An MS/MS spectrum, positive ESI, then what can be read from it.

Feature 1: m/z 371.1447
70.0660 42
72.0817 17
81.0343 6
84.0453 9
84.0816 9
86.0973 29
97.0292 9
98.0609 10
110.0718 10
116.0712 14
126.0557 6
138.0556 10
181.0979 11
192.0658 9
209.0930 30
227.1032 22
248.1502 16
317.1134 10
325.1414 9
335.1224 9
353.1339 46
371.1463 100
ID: Ion formula C16H23N2O8+; adduct and structure open. Another ion of the same compound would help confirm this. Confidence 0.93. Retention 331 s.
Peaks:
  m/z 371.1463 C16H23N2O8+ precursor
  m/z 325.1414 C15H21N2O6+ (loss of CH2O2)
  m/z 317.1134 C16H17N2O5+ (loss of 3 H2O)
  m/z 227.1032 C10H15N2O4+
  m/z 209.0930 C10H13N2O3+
  m/z 192.0658 C10H10NO3+
  m/z 181.0979 C9H13N2O2+
  m/z 138.0556 C7H8NO2+
  m/z 126.0557 C6H8NO2+
  m/z 116.0712 C5H10NO2+
  m/z 98.0609 C5H8NO+
  m/z 97.0292 C5H5O2+
  m/z 86.0973 C5H12N+
  m/z 84.0816 C5H10N+
  m/z 84.0453 C4H6NO+
  m/z 81.0343 C5H5O+
  m/z 72.0817 C4H10N+
  m/z 70.0660 C4H8N+

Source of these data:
Source given for the study: cereal vinegar sediment (food)
Acquired on: Q Exactive HF-X
Material: cereal vinegar sediment
Method: positive mode, HSS T3, Q Exactive HF-X
Extract: 80% methanol
Study: LC-MS raw data for cereal vinegar sediments
Tags: cereal vinegar sediment, LC-MS
